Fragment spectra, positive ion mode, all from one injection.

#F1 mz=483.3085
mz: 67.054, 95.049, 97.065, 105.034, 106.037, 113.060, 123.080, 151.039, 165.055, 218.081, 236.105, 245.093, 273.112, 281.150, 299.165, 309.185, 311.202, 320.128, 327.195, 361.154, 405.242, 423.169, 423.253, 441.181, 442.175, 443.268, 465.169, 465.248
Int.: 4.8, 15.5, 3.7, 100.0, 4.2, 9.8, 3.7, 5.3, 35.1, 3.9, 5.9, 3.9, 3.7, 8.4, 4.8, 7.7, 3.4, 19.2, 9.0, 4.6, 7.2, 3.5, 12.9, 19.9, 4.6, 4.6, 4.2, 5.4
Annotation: By mass alone: 113.060 C6H9O2+, 95.049 C6H7O+. Retention 5.4 min.

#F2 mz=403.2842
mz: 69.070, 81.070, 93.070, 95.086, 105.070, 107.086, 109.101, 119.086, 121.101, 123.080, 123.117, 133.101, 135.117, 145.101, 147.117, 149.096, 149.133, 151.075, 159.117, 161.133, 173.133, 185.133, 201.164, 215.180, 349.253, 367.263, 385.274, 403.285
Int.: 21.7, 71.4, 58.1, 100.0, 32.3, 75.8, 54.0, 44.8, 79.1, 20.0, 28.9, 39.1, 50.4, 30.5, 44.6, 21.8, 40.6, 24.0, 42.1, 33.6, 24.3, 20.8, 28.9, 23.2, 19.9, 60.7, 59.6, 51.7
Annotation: Tentatively terpestacin, CC1=CCC2(C)C(=O)C(O)=C(C(C)CO)C2CC=C(C)C(O)CCC(C)=CCC1 (C25H38O4, [M+H]+). Retention 5.6 min.
Candidates for C25H38O4 [M+H]+, with the chance of each: terpestacin, CC1=CCC2(C)C(=O)C(O)=C(C(C)CO)C2CC=C(C)C(O)CCC(C)=CCC1: 51%; something else: 49%
Fragment ions: m/z 69.070 C5H9+; m/z 81.070 C6H9+; m/z 93.070 C7H9+; m/z 95.086 C7H11+; m/z 105.070 C8H9+; m/z 107.086 C8H11+; m/z 109.101 C8H13+; m/z 119.086 C9H11+; m/z 121.101 C9H13+; m/z 123.080 C8H11O+; m/z 123.117 C9H15+; m/z 133.101 C10H13+; m/z 135.117 C10H15+; m/z 145.101 C11H13+; m/z 147.117 C11H15+; m/z 149.096 C10H13O+; m/z 149.133 C11H17+; m/z 151.075 C9H11O2+; m/z 159.117 C12H15+; m/z 161.133 C12H17+; m/z 173.133 C13H17+; m/z 185.133 C14H17+; m/z 201.164 C15H21+; m/z 215.180 C16H23+ (C9H16O4 lost); m/z 349.253 C25H33O+ (3 H2O lost); m/z 367.263 C25H35O2+ (2 H2O lost); m/z 385.274 C25H37O3+ (H2O lost); m/z 403.285 C25H39O4+ precursor

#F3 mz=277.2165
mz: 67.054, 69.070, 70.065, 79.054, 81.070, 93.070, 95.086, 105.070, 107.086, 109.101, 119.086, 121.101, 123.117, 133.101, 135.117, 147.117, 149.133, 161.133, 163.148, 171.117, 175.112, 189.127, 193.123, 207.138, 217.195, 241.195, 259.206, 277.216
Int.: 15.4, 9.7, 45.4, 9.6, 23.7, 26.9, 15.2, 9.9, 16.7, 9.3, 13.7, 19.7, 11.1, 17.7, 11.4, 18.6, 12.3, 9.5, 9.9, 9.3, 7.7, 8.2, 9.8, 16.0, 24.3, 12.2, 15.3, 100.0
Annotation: Precursor loses H2O to 259.206, 2 H2O to 241.195, C2H4O2 to 217.195. By mass alone: 163.148 C12H19+, 161.133 C12H17+, 149.133 C11H17+, 147.117 C11H15+, 135.117 C10H15+, 133.101 C10H13+, 123.117 C9H15+, 121.101 C9H13+, 119.086 C9H11+, 109.101 C8H13+, 107.086 C8H11+, 105.070 C8H9+, 95.086 C7H11+, 93.070 C7H9+, 81.070 C6H9+, 79.054 C6H7+, 70.065 C4H8N+, 69.070 C5H9+, 67.054 C5H7+. Possible markers: 70.065 (proline immonium). Retention 5.4 min.

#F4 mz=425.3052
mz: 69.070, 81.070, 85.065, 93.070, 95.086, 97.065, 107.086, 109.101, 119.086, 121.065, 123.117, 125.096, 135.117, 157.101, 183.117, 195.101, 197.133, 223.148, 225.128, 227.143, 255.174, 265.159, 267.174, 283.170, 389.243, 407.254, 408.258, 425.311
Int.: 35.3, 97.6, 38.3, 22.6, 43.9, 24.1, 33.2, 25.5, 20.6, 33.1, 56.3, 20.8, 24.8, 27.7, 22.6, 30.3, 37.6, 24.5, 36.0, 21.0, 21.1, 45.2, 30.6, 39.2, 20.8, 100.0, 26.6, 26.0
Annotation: The ion is C28H41O3+. Class: Steroids and steroid derivatives. Retention 5.4 min.
Fragment ions: m/z 69.070 C5H9+; m/z 81.070 C6H9+; m/z 85.065 C5H9O+; m/z 93.070 C7H9+; m/z 95.086 C7H11+; m/z 97.065 C6H9O+; m/z 107.086 C8H11+; m/z 109.101 C8H13+; m/z 119.086 C9H11+; m/z 121.065 C8H9O+; m/z 123.117 C9H15+; m/z 125.096 C8H13O+; m/z 135.117 C10H15+; m/z 157.101 C12H13+; m/z 183.117 C14H15+; m/z 195.101 C11H15O3+; m/z 197.133 C15H17+; m/z 223.148 C17H19+; m/z 225.128 C16H17O+; m/z 227.143 C16H19O+ (C12H22O2 lost); m/z 255.174 C18H23O+ (C10H18O2 lost); m/z 265.159 C19H21O+ (C9H20O2 lost); m/z 267.174 C19H23O+ (C9H18O2 lost); m/z 283.170 C19H23O2+ (C9H18O lost)

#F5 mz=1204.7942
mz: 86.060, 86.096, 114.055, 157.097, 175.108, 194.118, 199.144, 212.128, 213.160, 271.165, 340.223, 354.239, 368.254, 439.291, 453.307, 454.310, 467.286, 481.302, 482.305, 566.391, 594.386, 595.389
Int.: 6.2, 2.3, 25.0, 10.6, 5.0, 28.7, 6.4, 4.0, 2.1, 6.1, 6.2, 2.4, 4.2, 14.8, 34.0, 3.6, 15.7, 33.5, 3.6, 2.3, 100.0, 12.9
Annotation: C60H106N11O14+; most likely C30H51N5O7 as [2M+NH4]+. No structure assigned. Another ion of the same compound would help confirm this. Retention 5.5 min.
Fragment ions: m/z 86.060 C4H8NO+; m/z 114.055 C5H8NO2+; m/z 157.097 C7H13N2O2+; m/z 175.108 C7H15N2O3+; m/z 194.118 C11H16NO2+; m/z 199.144 C10H19N2O2+; m/z 212.128 C11H18NO3+; m/z 271.165 C13H23N2O4+; m/z 340.223 C17H30N3O4+; m/z 368.254 C19H34N3O4+

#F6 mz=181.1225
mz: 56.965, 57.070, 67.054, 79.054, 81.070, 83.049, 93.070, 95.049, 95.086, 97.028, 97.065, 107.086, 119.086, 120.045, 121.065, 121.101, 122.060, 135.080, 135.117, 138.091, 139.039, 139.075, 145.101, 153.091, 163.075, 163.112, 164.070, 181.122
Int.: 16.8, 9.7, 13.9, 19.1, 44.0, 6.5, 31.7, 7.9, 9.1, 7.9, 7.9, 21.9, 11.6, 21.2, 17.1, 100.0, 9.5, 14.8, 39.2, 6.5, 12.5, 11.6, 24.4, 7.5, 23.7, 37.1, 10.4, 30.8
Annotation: C11H17O2+; most likely C11H16O2 as [M+H]+. No structure assigned. Retention 5.4 min.
Fragment ions: m/z 57.070 C4H9+ (C7H8O2 lost); m/z 67.054 C5H7+ (C6H10O2 lost); m/z 79.054 C6H7+ (C5H10O2 lost); m/z 81.070 C6H9+ (C5H8O2 lost); m/z 83.049 C5H7O+ (C6H10O lost); m/z 93.070 C7H9+ (C4H8O2 lost); m/z 95.049 C6H7O+ (C5H10O lost); m/z 95.086 C7H11+ (C4H6O2 lost); m/z 97.028 C5H5O2+ (C6H12 lost); m/z 97.065 C6H9O+ (C5H8O lost); m/z 107.086 C8H11+ (C3H6O2 lost); m/z 119.086 C9H11+ (C2H6O2 lost); m/z 121.065 C8H9O+ (C3H8O lost); m/z 121.101 C9H13+ (C2H4O2 lost); m/z 135.080 C9H11O+ (C2H6O lost); m/z 135.117 C10H15+ (CH2O2 lost); m/z 139.075 C8H11O2+ (C3H6 lost); m/z 145.101 C11H13+ (2 H2O lost); m/z 153.091 C9H13O2+ (C2H4 lost); m/z 163.112 C11H15O+ (H2O lost); m/z 181.122 C11H17O2+ precursor

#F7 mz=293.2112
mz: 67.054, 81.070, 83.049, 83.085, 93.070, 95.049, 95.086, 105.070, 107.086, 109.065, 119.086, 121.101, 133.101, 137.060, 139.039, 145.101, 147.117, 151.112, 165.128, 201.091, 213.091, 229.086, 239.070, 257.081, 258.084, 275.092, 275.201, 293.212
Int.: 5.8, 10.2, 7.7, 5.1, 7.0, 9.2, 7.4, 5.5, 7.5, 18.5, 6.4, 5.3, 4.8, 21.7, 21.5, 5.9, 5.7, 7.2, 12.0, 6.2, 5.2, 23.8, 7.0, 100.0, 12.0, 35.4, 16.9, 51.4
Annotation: The ion is C18H29O3+. Retention 5.3 min.

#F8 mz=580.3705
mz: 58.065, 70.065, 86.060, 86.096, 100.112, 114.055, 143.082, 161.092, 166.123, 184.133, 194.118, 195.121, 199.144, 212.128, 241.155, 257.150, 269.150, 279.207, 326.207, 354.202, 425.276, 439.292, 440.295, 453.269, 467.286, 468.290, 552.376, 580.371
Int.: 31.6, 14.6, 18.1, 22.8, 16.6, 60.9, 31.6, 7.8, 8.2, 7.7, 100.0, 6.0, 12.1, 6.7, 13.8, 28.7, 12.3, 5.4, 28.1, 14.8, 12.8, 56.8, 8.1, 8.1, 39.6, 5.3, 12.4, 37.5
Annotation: [M+H]+ of C29H49N5O7; a weak lead is CCC(C)C1NC(=O)C2CCCN2C(=O)C(C(C)C)OC(=O)CCNC(=O)C(C)N(C)C(=O)C(C(C)C)N(C)C1=O or something close to it. Retention 5.4 min.
Fragment ions: m/z 58.065 C3H8N+; m/z 70.065 C4H8N+; m/z 86.060 C4H8NO+; m/z 86.096 C5H12N+; m/z 100.112 C6H14N+; m/z 114.055 C5H8NO2+; m/z 143.082 C6H11N2O2+; m/z 161.092 C6H13N2O3+; m/z 166.123 C10H16NO+; m/z 184.133 C10H18NO2+; m/z 194.118 C11H16NO2+; m/z 199.144 C10H19N2O2+; m/z 212.128 C11H18NO3+; m/z 241.155 C12H21N2O3+; m/z 257.150 C12H21N2O4+; m/z 269.150 C13H21N2O4+; m/z 279.207 C16H27N2O2+; m/z 326.207 C16H28N3O4+; m/z 354.202 C17H28N3O5+; m/z 425.276 C21H37N4O5+ (C8H13NO2 lost); m/z 439.292 C22H39N4O5+ (C7H11NO2 lost); m/z 453.269 C22H37N4O6+ (C7H13NO lost); m/z 467.286 C23H39N4O6+ (C6H11NO lost); m/z 552.376 C28H50N5O6+ (CO lost); m/z 580.371 C29H50N5O7+ precursor

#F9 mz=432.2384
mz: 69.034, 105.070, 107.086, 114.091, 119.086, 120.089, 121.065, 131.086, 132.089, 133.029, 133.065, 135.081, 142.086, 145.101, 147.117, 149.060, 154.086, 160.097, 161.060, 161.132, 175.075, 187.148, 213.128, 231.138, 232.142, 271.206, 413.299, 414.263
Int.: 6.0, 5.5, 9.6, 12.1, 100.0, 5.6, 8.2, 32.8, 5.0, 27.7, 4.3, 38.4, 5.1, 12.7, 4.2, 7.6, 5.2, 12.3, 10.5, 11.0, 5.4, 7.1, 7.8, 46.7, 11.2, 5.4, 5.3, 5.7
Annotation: Ion formula probably C24H34NO6+. Retention 5.5 min.
Fragment ions: m/z 69.034 C4H5O+; m/z 105.070 C8H9+; m/z 107.086 C8H11+; m/z 114.091 C6H12NO+; m/z 119.086 C9H11+; m/z 121.065 C8H9O+; m/z 131.086 C10H11+; m/z 133.029 C8H5O2+; m/z 133.065 C9H9O+; m/z 135.081 C9H11O+; m/z 142.086 C7H12NO2+; m/z 145.101 C11H13+; m/z 147.117 C11H15+; m/z 149.060 C9H9O2+; m/z 154.086 C8H12NO2+; m/z 160.097 C7H14NO3+; m/z 161.060 C10H9O2+; m/z 161.132 C12H17+; m/z 175.075 C11H11O2+; m/z 187.148 C14H19+; m/z 213.128 C15H17O+; m/z 231.138 C15H19O2+; m/z 271.206 C19H27O+ (C5H7NO5 lost)

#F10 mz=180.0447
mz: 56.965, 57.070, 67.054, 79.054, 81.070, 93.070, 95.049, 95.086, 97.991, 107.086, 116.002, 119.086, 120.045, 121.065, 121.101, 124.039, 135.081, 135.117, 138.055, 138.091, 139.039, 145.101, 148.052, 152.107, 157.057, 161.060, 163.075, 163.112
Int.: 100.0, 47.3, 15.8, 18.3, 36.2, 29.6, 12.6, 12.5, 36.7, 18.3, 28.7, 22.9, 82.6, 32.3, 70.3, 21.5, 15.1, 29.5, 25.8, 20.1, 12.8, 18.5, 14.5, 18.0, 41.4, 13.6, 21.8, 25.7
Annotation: No annotation. Retention 5.4 min.

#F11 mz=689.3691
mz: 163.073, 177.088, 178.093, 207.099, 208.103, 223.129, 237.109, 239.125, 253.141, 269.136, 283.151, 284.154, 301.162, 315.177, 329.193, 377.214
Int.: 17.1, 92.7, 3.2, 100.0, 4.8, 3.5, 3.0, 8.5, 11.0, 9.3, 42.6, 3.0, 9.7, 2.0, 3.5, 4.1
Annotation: Unknown. Retention 5.4 min.

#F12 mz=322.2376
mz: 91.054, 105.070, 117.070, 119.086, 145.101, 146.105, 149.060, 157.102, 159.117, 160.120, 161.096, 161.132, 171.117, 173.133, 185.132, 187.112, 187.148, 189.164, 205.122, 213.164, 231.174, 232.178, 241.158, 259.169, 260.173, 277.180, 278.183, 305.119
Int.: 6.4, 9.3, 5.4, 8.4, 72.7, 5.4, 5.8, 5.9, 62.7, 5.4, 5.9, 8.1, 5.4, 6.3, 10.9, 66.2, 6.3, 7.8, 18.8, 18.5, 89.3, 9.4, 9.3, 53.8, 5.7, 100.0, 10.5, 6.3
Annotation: Ion formula probably C19H32NO3+. Retention 5.6 min.
Fragment ions: m/z 91.054 C7H7+; m/z 105.070 C8H9+; m/z 117.070 C9H9+; m/z 119.086 C9H11+; m/z 145.101 C11H13+ (C8H19NO3 lost); m/z 149.060 C9H9O2+ (C10H23NO lost); m/z 157.102 C12H13+ (C7H19NO3 lost); m/z 159.117 C12H15+ (C7H17NO3 lost); m/z 161.096 C11H13O+ (C8H19NO2 lost); m/z 161.132 C12H17+ (C7H15NO3 lost); m/z 171.117 C13H15+ (C6H17NO3 lost); m/z 173.133 C13H17+ (C6H15NO3 lost); m/z 187.148 C14H19+ (C5H13NO3 lost); m/z 189.164 C14H21+ (C5H11NO3 lost); m/z 205.122 C13H17O2+ (C6H15NO lost); m/z 213.164 C16H21+ (C3H11NO3 lost); m/z 231.174 C16H23O+ (C3H9NO2 lost); m/z 241.158 C17H21O+ (C2H11NO2 lost); m/z 259.169 C17H23O2+ (C2H9NO lost); m/z 277.180 C17H25O3+ (C2H7N lost)

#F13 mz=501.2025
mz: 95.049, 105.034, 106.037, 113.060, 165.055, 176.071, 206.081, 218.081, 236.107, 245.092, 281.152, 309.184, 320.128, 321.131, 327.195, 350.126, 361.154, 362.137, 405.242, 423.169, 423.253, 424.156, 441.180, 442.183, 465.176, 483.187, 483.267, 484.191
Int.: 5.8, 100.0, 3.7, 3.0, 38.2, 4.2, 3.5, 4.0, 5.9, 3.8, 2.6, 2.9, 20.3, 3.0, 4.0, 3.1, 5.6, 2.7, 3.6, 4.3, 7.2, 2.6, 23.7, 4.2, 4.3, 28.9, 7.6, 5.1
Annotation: C29H29N2O6+; most likely C29H28N2O6 as [M+H]+. No structure assigned. Retention 5.4 min.
Fragment ions: m/z 95.049 C6H7O+; m/z 105.034 C7H5O+; m/z 165.055 C9H9O3+; m/z 176.071 C10H10NO2+; m/z 218.081 C12H12NO3+; m/z 236.107 C16H14NO+; m/z 320.128 C20H18NO3+ (C9H11NO3 lost); m/z 361.154 C22H21N2O3+ (C7H8O3 lost); m/z 423.169 C27H23N2O3+ (C2H6O3 lost); m/z 441.180 C27H25N2O4+ (C2H4O2 lost)

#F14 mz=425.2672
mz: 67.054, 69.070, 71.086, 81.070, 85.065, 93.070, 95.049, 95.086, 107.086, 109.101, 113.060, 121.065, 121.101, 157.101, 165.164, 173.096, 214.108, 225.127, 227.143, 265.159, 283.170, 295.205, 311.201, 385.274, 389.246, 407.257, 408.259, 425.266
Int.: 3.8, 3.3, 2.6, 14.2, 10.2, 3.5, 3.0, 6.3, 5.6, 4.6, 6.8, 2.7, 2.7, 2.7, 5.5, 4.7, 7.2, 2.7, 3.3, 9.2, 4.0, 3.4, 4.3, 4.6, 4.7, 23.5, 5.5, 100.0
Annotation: C25H38NaO4+; most likely C25H38O4 as [M+Na]+. No structure assigned. Retention 5.5 min.
Candidates for C25H38O4 [M+Na]+, with the chance of each: Oxprenoate, CCCC1CC2=CC(=O)CCC2(C)C2CCC3(C)C(CCC3(O)CCC(=O)O)C12: 21%; CC(C)=CC1CC(C)C2(CCC3(C)CC4C5C(=CCC32)COC5(O)CC4(C)O)O1: 12%; Drophiobolin A, CC1=CC(=O)C2C(C=O)=CCC3C(C)(CCC3(O)C(C)CCCC(C)(C)O)CC12: 9%; CC(C)=CC1CC(C)C2(CCC3(C)CC4C5C(=CCC32)C(O)OC5CC4(C)O)O1: 8%; CC(C)=CC1CC(C)C2(CCC3(C)CC4C(C(=O)CC4(C)O)C(CO)=CCC32)O1 (in silico): 3%; something else: 47%
Fragment ions: m/z 67.054 C5H7+; m/z 69.070 C5H9+; m/z 71.086 C5H11+; m/z 81.070 C6H9+; m/z 85.065 C5H9O+; m/z 93.070 C7H9+; m/z 95.049 C6H7O+; m/z 95.086 C7H11+; m/z 107.086 C8H11+; m/z 109.101 C8H13+; m/z 113.060 C6H9O2+; m/z 121.065 C8H9O+; m/z 121.101 C9H13+; m/z 157.101 C12H13+; m/z 165.164 C12H21+; m/z 173.096 C12H13O+; m/z 225.127 C16H17O+; m/z 227.143 C16H19O+ (C9H19NaO3 lost); m/z 283.170 C19H23O2+ (C6H15NaO2 lost); m/z 295.205 C21H27O+ (C4H11NaO3 lost); m/z 311.201 C21H27O2+ (C4H11NaO2 lost); m/z 385.274 C25H37O3+ (HNaO lost); m/z 407.257 C25H36NaO3+ (H2O lost); m/z 425.266 C25H38NaO4+ precursor

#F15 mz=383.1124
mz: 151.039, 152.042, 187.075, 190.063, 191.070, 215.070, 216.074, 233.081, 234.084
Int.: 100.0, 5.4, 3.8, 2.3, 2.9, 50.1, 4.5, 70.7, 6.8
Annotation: Tentatively mitorubrin, CC=CC1=CC2=CC(=O)C(C)(OC(=O)c3c(C)cc(O)cc3O)C(=O)C2=CO1 (C21H18O7, [M+H]+). Retention 5.5 min.
Candidates, with the chance of each: mitorubrin, CC=CC1=CC2=CC(=O)C(C)(OC(=O)c3c(C)cc(O)cc3O)C(=O)C2=CO1 as [M+H]+: 56%; Purpurquinone C, CC=CC1=CC2=CC(=O)C(C)(OC(=O)c3c(C)cc(O)cc3O)C(=O)C2(O)CO1 as [M+H-H2O]+: 3%; Talaraculone F, Cc1cc(O)cc(O)c1C(=O)OC1C2=COC(C=CCO)=CC2=CC(=O)C1(C)O as [M+H-H2O]+: 3%; something else: 38%
Fragment ions: m/z 151.039 C8H7O3+; m/z 215.070 C13H11O3+ (C8H8O4 lost); m/z 233.081 C13H13O4+ (C8H6O3 lost)

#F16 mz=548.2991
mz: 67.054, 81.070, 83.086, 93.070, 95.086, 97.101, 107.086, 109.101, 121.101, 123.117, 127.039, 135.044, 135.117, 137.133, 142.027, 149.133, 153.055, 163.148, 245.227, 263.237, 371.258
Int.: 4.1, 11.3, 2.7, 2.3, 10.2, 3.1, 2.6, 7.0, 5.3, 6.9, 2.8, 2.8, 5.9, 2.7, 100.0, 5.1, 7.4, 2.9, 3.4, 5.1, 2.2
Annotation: Tentatively AKML D, CC1CCCC=CCCCCCCCCC(O)C(O)C2OC2C(OP(=O)(O)OCCN)CC=CC(=O)O1 (C26H46NO9P, [M+H]+). Retention 5.5 min.
Candidates for C26H46NO9P [M+H]+, with the chance of each: AKML D, CC1CCCC=CCCCCCCCCC(O)C(O)C2OC2C(OP(=O)(O)OCCN)CC=CC(=O)O1: 67%; something else: 33%
Fragment ions: m/z 67.054 C5H7+; m/z 81.070 C6H9+; m/z 95.086 C7H11+; m/z 109.101 C8H13+; m/z 121.101 C9H13+; m/z 123.117 C9H15+; m/z 135.117 C10H15+; m/z 142.027 C2H9NO4P+; m/z 149.133 C11H17+; m/z 153.055 C8H9O3+; m/z 263.237 C18H31O+

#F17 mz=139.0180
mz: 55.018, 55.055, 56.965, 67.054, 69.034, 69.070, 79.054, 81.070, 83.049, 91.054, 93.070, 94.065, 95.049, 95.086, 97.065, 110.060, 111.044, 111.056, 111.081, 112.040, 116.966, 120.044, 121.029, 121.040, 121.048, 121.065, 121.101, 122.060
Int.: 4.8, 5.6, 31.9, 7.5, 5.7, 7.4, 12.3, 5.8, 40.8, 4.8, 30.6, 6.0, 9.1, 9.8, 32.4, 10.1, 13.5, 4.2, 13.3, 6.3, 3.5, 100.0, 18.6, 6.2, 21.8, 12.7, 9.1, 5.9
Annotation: Reads as calcium adduct ion (CaC4H7N2O+). This scan alone may not settle the call. Retention 5.3 min.

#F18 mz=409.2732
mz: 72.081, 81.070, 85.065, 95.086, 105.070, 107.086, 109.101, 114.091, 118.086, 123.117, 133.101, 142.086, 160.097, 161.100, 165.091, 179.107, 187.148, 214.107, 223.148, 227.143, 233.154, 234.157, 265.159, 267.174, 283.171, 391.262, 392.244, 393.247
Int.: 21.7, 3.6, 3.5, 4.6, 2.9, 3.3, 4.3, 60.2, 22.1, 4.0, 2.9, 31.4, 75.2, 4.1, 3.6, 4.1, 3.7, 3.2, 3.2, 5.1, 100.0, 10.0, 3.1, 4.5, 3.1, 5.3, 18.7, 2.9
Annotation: Ion formula probably C27H37O3+. This scan alone may not settle the call. Some main peaks are unassigned, so the spectrum may be mixed. Retention 5.4 min.

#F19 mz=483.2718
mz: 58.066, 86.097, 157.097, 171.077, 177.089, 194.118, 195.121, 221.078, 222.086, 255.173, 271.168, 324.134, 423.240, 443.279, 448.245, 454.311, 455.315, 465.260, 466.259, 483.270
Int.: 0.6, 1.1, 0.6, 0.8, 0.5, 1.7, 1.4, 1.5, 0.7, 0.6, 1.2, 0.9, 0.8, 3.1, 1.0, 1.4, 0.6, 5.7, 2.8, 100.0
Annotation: Precursor loses H2O to 465.260. By mass alone: 171.077 C7H11N2O3+, 157.097 C7H13N2O2+, 86.097 C5H12N+, 58.066 C3H8N+. Possible markers: 86.097 (leucine or isoleucine immonium). Retention 5.6 min.

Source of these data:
Organism: Alternaria
Mass spectrometer: Q Exactive
This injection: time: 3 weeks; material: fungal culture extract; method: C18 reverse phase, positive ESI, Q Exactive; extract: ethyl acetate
Project: Chemical and Genetic Fungal Diversity
